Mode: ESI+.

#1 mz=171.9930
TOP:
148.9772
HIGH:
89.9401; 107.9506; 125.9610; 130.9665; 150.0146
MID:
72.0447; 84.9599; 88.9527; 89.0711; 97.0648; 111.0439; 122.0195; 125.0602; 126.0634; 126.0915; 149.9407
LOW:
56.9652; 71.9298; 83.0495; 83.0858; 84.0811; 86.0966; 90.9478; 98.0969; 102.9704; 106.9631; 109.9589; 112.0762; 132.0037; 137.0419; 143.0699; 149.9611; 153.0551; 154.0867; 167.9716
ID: Likely inorganic or metal-containing ion. (p = 0.80). Eluted at 43 s.

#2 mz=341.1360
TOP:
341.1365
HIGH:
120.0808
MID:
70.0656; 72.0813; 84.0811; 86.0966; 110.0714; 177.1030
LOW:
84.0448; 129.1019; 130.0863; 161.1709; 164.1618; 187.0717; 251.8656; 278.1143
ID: By mass alone: 130.0863 C6H12NO2+, 120.0808 C8H10N+, 86.0966 C5H12N+, 84.0811 C5H10N+, 84.0448 C4H6NO+, 72.0813 C4H10N+, 70.0656 C4H8N+. Formula: undetermined. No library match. Eluted at 44 s.

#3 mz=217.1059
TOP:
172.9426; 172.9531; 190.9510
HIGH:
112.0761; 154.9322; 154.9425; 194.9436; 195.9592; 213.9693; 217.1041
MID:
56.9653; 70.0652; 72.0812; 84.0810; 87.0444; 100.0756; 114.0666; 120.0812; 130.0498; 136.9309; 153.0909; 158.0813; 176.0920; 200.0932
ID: By mass alone: 158.0813 C7H12NO3+, 120.0812 C8H10N+, 112.0761 C6H10NO+, 84.0810 C5H10N+, 72.0812 C4H10N+, 70.0652 C4H8N+. Formula: undetermined. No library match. Eluted at 49 s.

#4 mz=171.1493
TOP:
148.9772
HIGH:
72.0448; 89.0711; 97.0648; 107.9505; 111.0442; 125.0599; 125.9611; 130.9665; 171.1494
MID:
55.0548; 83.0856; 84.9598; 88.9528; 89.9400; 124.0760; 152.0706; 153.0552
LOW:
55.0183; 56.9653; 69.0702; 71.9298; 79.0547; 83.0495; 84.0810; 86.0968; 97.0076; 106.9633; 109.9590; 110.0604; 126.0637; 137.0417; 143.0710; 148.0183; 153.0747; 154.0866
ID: Tentative composition C9H19N2O+. Some main peaks are unassigned, so the spectrum may be mixed. Eluted at 43 s.

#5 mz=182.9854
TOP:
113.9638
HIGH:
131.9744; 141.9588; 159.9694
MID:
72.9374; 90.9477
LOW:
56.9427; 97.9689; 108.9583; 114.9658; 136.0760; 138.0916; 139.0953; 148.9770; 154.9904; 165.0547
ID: Likely inorganic or metal-containing ion. (p = 0.80). Eluted at 43 s.

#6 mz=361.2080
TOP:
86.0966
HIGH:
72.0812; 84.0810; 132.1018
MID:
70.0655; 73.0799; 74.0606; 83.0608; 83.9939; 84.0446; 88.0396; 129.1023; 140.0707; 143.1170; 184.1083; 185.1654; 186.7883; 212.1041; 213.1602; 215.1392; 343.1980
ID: [M+H]+ of C15H28N4O6; a weak lead is Gln-Thr-Leu, CC(C)CC(NC(=O)C(NC(=O)C(N)CCC(N)=O)C(C)O)C(=O)O or something close to it. (p = 0.51). Eluted at 49 s.
Candidates for C15H28N4O6 [M+H]+, with the chance of each: Gln-Thr-Leu, CC(C)CC(NC(=O)C(NC(=O)C(N)CCC(N)=O)C(C)O)C(=O)O, p=30%; Gln-Thr-Ile, CCC(C)C(NC(=O)C(NC(=O)C(N)CCC(N)=O)C(C)O)C(=O)O, p=11%; not listed, p=59%
Peak formulas, by exact mass: m/z 70.0655 C4H8N+; m/z 72.0812 C4H10N+; m/z 74.0606 C3H8NO+; m/z 83.0608 C4H7N2+; m/z 84.0446 C4H6NO+; m/z 84.0810 C5H10N+; m/z 86.0966 C5H12N+; m/z 88.0396 C3H6NO2+; m/z 129.1023 C6H13N2O+; m/z 132.1018 C6H14NO2+; m/z 140.0707 C7H10NO2+; m/z 184.1083 C8H14N3O2+; m/z 185.1654 C10H21N2O+; m/z 213.1602 C11H21N2O2+; m/z 215.1392 C10H19N2O3+; m/z 343.1980 C15H27N4O5+ (H2O lost)

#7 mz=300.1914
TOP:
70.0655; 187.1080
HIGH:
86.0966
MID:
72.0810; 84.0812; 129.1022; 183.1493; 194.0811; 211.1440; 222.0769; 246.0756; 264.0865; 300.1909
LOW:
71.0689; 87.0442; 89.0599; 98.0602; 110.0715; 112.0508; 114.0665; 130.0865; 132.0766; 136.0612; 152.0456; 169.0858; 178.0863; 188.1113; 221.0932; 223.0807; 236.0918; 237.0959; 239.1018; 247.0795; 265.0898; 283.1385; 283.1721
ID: Likely formula C14H25N3O4 ([M+H]+, ion C14H26N3O4+). (p = 0.98). Eluted at 44 s.
Candidates for C14H25N3O4 [M+H]+, with the chance of each: Ile-Pro-Ala, CCC(C)C(N)C(=O)N1CCCC1C(=O)NC(C)C(=O)O, p=16%; Leu-Pro-Ala, CC(C)CC(N)C(=O)N1CCCC1C(=O)NC(C)C(=O)O, p=11%; not listed, p=73%
Peak formulas, by exact mass: m/z 70.0655 C4H8N+; m/z 72.0810 C4H10N+; m/z 84.0812 C5H10N+; m/z 86.0966 C5H12N+; m/z 129.1022 C6H13N2O+; m/z 183.1493 C10H19N2O+; m/z 187.1080 C8H15N2O3+; m/z 211.1440 C11H19N2O2+ (C3H7NO2 lost); m/z 300.1909 precursor

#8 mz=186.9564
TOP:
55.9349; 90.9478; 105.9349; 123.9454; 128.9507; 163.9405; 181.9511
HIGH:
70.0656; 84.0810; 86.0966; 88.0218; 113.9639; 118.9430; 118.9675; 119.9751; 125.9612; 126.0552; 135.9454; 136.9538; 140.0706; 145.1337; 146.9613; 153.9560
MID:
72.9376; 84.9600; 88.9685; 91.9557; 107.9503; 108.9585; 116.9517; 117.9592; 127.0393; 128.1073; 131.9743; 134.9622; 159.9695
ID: Likely inorganic or metal-containing ion. (p = 0.80). Eluted at 44 s.

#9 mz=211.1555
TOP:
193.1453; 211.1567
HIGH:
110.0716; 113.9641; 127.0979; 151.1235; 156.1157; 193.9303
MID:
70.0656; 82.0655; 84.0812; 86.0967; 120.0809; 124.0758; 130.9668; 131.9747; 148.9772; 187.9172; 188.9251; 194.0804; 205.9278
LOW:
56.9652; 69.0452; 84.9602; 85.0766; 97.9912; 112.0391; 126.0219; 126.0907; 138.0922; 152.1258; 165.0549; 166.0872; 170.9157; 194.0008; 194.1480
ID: Tentative composition C10H19N4O+. (p = 0.82). Eluted at 43 s.
Peak formulas, by exact mass: m/z 70.0656 C4H8N+; m/z 82.0655 C5H8N+; m/z 84.0812 C5H10N+; m/z 86.0967 C5H12N+; m/z 110.0716 C5H8N3+; m/z 120.0809 C8H10N+ (C2H9N3O lost); m/z 124.0758 C7H10NO+ (C3H9N3 lost); m/z 127.0979 C5H11N4+ (C5H8O lost); m/z 151.1235 C9H15N2+ (CH4N2O lost); m/z 193.1453 C10H17N4+ (H2O lost); m/z 211.1567 precursor

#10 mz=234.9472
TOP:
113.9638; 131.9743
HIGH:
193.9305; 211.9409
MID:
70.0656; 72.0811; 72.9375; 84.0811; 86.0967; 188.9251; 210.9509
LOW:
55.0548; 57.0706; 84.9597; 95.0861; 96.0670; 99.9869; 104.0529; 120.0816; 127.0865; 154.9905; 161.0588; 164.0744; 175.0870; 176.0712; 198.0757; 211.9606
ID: Likely inorganic or metal-containing ion. (p = 0.80). Eluted at 46 s.

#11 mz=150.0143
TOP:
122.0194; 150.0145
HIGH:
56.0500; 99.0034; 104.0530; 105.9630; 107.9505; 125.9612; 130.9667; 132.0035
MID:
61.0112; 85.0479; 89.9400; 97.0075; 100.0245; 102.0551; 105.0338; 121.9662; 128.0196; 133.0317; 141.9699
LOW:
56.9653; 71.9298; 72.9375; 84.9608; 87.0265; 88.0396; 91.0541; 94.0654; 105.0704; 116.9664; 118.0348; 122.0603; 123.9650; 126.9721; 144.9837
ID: Precursor loses H2O to 132.0035, CO to 122.0194. Formula: undetermined. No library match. Eluted at 45 s.

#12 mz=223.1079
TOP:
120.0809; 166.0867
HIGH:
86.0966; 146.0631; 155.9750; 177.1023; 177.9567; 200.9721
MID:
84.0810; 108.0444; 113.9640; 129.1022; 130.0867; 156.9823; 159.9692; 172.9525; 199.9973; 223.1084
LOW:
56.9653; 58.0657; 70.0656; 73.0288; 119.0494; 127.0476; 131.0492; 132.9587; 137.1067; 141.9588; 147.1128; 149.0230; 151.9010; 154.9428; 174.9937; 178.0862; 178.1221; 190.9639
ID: [M+H]+ of C11H14N2O3; probably Glycyl-phenylalanine, NCC(=O)NC(Cc1ccccc1)C(=O)O or a near isomer. Class: Carboxylic acids and derivatives. (p = 0.83). Eluted at 46 s.
Candidates for C11H14N2O3 [M+H]+, with the chance of each: Glycyl-phenylalanine, NCC(=O)NC(Cc1ccccc1)C(=O)O, p=83%; not listed, p=17%
Peak formulas, by exact mass: m/z 84.0810 C5H10N+; m/z 86.0966 C5H12N+; m/z 108.0444 C6H6NO+; m/z 120.0809 C8H10N+; m/z 130.0867 C6H12NO2+ (C5H3NO lost); m/z 166.0867 C9H12NO2+ (C2H3NO lost); m/z 177.1023 C10H13N2O+ (CH2O2 lost); m/z 223.1084 precursor

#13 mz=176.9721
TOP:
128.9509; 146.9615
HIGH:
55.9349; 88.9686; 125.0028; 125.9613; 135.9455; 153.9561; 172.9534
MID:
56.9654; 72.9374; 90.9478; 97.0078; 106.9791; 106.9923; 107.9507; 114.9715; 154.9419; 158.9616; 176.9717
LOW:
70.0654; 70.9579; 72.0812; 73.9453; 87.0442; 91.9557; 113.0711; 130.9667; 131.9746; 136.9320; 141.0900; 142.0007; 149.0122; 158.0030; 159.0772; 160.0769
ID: Likely inorganic or metal-containing ion. (p = 0.80). Eluted at 42 s.

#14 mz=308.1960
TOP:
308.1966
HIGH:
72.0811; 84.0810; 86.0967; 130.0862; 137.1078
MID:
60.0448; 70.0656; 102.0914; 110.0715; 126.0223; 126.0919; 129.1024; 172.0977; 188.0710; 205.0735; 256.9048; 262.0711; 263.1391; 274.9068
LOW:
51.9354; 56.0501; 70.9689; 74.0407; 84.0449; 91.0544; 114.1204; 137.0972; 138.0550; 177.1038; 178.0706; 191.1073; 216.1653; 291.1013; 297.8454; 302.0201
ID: Tentative composition C16H26N3O3+. Class: Carboxylic acids and derivatives. A better scan would help confirm this. (p = 0.89). Eluted at 45 s.
Candidates for C16H25N3O3 [M+H]+, with the chance of each: CC(=O)NC(CCCCn1c(C)nc2c1CCCC2)C(=O)O (in silico), p=7%; CC(=O)NC(CCCCn1ccnc1C1CCCC1)C(=O)O (in silico), p=3%; not listed, p=90%
Peak formulas, by exact mass: m/z 56.0501 C3H6N+; m/z 60.0448 C2H6NO+; m/z 70.0656 C4H8N+; m/z 72.0811 C4H10N+; m/z 84.0449 C4H6NO+; m/z 84.0810 C5H10N+; m/z 86.0967 C5H12N+; m/z 91.0544 C7H7+; m/z 102.0914 C5H12NO+; m/z 110.0715 C5H8N3+; m/z 126.0919 C7H12NO+; m/z 129.1024 C6H13N2O+; m/z 130.0862 C6H12NO2+; m/z 137.1078 C8H13N2+; m/z 138.0550 C7H8NO2+; m/z 172.0977 C8H14NO3+; m/z 191.1073 C12H15O2+; m/z 263.1391 C14H19N2O3+ (C2H7N lost); m/z 308.1966 precursor

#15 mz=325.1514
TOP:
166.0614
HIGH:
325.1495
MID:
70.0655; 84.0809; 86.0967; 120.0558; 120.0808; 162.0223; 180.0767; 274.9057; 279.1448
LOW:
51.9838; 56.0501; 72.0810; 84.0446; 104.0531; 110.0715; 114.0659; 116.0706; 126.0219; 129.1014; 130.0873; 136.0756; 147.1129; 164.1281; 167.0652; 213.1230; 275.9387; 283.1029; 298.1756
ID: By mass alone: 120.0808 C8H10N+, 86.0967 C5H12N+, 84.0809 C5H10N+, 70.0655 C4H8N+. Ranked ion formulas (unconfirmed): C14H21N4O5+ (78% of fragment height). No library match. Eluted at 47 s.

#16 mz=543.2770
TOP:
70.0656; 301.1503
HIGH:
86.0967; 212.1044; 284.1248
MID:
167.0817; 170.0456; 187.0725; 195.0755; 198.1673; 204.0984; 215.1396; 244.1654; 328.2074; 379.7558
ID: Likely formula C23H38N6O9 ([M+H]+, ion C23H39N6O9+). (p = 0.89). Eluted at 44 s.
Peak formulas, by exact mass: m/z 70.0656 C4H8N+; m/z 86.0967 C5H12N+; m/z 167.0817 C8H11N2O2+; m/z 187.0725 C8H7N6+; m/z 204.0984 C7H14N3O4+; m/z 212.1044 C11H16O4+•; m/z 215.1396 C10H19N2O3+; m/z 244.1654 C11H22N3O3+; m/z 284.1248 C12H18N3O5+; m/z 328.2074 C12H30N3O7+
